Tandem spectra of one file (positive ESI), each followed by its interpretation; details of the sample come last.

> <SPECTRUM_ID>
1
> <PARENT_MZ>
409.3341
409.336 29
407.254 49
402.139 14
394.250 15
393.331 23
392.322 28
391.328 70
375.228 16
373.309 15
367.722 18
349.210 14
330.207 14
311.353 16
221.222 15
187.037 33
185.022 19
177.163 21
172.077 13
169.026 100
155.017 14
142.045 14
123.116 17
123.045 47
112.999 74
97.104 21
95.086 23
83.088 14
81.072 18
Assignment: Ion formula C25H45O4+; adduct and structure open. A better scan would help confirm this. Much of the strong signal is not assigned to this ion. tR 8.0 min.

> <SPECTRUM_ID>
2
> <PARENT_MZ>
737.5197
737.518 16 [precursor]
719.509 9 [C42H71O9+ (loss of H2O)]
702.508 10
702.457 5
701.499 33 [C42H69O8+ (loss of 2 H2O)]
683.489 12 [C42H67O7+ (loss of 3 H2O)]
391.287 6 [C24H39O4+]
374.272 9
373.271 21 [C24H37O3+]
357.202 6
356.266 27
355.263 100 [C24H35O2+]
347.243 10 [C18H35O6+]
337.251 9 [C24H33O+]
329.232 20 [C18H33O5+]
312.226 14
311.221 56 [C18H31O4+]
294.218 13 [C18H30O3+•]
293.209 69 [C18H29O3+]
276.201 8
275.200 30 [C18H27O2+]
273.188 6
265.218 6 [C17H29O2+]
245.154 8 [C16H21O2+]
199.148 9 [C15H19+]
177.126 5
173.136 7
159.117 12 [C12H15+]
Assignment: Tentative composition C42H73O10+. (p = 0.60). tR 7.6 min.

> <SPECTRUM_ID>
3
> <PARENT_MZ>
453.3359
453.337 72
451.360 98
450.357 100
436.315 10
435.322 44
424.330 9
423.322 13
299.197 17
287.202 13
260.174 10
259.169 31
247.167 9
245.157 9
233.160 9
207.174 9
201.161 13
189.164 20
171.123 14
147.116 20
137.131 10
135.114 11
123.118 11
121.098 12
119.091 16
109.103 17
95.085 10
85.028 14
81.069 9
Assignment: Ion formula C30H45O3+; adduct and structure open. A better scan would help confirm this. Much of the strong signal is not assigned to this ion. tR 7.5 min.

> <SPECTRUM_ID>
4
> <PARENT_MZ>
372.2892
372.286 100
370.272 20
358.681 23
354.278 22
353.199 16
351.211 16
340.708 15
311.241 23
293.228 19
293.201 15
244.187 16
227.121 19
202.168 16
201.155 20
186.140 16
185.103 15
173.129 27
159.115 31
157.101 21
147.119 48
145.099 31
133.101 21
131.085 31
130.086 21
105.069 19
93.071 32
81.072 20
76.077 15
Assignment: Precursor loses H2O to 354.278. Low-mass fragments fit 157.101 C12H13+, 133.101 C10H13+, 93.071 C7H9+. No confident formula. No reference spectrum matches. tR 8.2 min.

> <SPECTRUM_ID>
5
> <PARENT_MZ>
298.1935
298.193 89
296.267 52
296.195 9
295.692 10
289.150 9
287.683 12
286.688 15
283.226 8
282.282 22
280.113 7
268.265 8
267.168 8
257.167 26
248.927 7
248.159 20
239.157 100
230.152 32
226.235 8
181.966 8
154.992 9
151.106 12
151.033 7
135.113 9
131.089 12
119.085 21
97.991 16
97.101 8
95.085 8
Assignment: Low-mass fragments fit 97.101 C7H13+. No confident formula. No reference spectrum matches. tR 8.6 min.

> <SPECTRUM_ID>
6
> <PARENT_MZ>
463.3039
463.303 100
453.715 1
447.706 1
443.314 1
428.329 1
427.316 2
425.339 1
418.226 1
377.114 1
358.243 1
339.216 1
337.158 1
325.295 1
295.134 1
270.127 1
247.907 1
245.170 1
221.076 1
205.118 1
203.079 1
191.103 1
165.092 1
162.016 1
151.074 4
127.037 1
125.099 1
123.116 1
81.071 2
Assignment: Low-mass fragments fit 81.071 C6H9+. No confident formula. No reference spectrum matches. tR 8.2 min.

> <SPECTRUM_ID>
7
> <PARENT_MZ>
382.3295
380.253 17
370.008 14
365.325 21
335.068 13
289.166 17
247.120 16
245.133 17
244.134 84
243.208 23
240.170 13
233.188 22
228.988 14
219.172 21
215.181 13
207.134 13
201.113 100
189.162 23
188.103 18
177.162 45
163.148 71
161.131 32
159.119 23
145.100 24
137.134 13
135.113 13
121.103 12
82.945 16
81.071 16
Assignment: Low-mass fragments fit 163.148 C12H19+, 81.071 C6H9+. No confident formula. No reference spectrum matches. tR 8.2 min.

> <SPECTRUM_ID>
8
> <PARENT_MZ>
296.2579
296.259 37 [precursor]
294.240 3
279.253 22
278.247 100 [C18H32NO+ (loss of H2O)]
277.219 8
250.252 7 [C17H32N+ (loss of CH2O2)]
229.077 2
226.252 3
173.129 3
110.061 6 [C6H8NO+ (loss of C12H26O)]
81.069 3
Assignment: Ion formula C18H34NO2+; adduct and structure open. A better scan would help confirm this. (p = 0.96). tR 7.8 min.

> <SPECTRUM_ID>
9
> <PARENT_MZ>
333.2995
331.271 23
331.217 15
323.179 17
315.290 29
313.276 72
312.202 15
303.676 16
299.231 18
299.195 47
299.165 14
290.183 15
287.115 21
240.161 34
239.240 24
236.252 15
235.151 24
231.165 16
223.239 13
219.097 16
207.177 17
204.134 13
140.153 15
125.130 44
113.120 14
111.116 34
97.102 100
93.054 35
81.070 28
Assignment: Tentative composition C19H41O4+. Much of the strong signal is not assigned to this ion. tR 7.9 min.

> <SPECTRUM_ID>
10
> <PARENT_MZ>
527.3723
527.371 50 [precursor]
525.324 12
498.362 14
497.362 26 [C32H49O4+ (loss of CH2O)]
440.357 23
439.356 100 [C30H47O2+ (loss of C3H4O3)]
422.346 17
421.345 38 [C30H45O+ (loss of C3H6O4)]
409.345 43 [C29H45O+ (loss of C4H6O4)]
285.222 16 [C20H29O+]
271.203 16
245.190 24 [C17H25O+]
229.157 12 [C16H21O+]
225.165 18 [C17H21+]
217.116 18
213.160 13
207.173 67 [C14H23O+]
189.167 46
187.108 13
177.167 28
161.132 26 [C12H17+]
149.133 80 [C11H17+]
147.117 28 [C11H15+]
143.086 14 [C11H11+]
135.108 12
131.085 19 [C10H11+]
121.100 14 [C9H13+]
105.076 13
Assignment: Tentative composition C33H51O5+. A better scan would help confirm this. (p = 0.86). tR 7.4 min.

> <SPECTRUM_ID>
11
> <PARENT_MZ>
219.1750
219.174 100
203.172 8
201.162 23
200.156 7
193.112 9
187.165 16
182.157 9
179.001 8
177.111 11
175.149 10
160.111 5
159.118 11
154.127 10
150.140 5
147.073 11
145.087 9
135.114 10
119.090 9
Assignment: Tentative composition C15H23O+. tR 8.6 min.

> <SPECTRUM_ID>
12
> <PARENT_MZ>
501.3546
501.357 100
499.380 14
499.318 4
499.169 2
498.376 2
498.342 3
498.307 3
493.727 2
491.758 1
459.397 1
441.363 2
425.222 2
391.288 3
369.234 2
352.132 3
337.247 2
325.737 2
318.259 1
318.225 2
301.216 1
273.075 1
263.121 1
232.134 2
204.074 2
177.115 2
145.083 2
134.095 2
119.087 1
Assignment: Ion formula C29H50NaO5+; adduct and structure open. This ion alone may not settle the call. tR 7.5 min.

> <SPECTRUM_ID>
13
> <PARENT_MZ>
383.3298
383.331 100 [precursor]
381.303 8
366.324 6
365.322 17 [C27H41+ (loss of H2O)]
311.276 5
273.222 7 [C19H29O+ (loss of C8H14)]
244.134 18
233.190 10 [C16H25O+ (loss of C11H18)]
215.179 8 [C16H23+ (loss of C11H20O)]
207.174 6 [C14H23O+ (loss of C13H20)]
205.159 5 [C14H21O+ (loss of C13H22)]
203.180 15 [C15H23+ (loss of C12H20O)]
201.164 8 [C15H21+ (loss of C12H22O)]
189.162 5
177.163 9 [C13H21+]
175.150 17
164.150 5
163.147 48 [C12H19+]
161.132 11 [C12H17+]
149.133 5 [C11H17+]
137.133 6 [C10H17+]
135.116 5 [C10H15+]
133.101 5 [C10H13+]
123.118 5 [C9H15+]
119.086 8 [C9H11+]
107.087 6
95.085 5 [C7H11+]
81.070 6 [C6H9+]
Assignment: Likely formula C27H42O ([M+H]+, ion C27H43O+). (p = 0.70). tR 8.2 min.

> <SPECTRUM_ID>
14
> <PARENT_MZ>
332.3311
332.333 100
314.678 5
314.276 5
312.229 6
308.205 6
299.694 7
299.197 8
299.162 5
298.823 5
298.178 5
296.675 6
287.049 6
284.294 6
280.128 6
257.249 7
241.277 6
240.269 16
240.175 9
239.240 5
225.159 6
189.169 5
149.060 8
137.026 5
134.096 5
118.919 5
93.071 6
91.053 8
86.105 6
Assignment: Likely Benzyl-dimethyl-tetradecylammonium, CCCCCCCCCCCCCC[N+](C)(C)Cc1ccccc1 or a close isomer (C23H42N, [M]+). tR 8.0 min.

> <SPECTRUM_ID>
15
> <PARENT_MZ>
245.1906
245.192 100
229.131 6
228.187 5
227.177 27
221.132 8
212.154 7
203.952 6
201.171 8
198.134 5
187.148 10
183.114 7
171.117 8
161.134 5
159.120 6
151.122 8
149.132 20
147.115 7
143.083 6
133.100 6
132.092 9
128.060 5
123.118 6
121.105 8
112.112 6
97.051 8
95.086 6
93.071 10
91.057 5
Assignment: Tentative composition C17H25O+. tR 8.6 min.

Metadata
Sample origin: Mus musculus
Instrument: maXis
Study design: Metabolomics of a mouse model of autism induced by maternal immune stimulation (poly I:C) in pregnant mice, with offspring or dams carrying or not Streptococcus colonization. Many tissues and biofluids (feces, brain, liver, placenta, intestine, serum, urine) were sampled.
Material: cecum
Treatment: poly I:C, Streptococcus
Project: CalTech murine model autism study 2nd set
Tags: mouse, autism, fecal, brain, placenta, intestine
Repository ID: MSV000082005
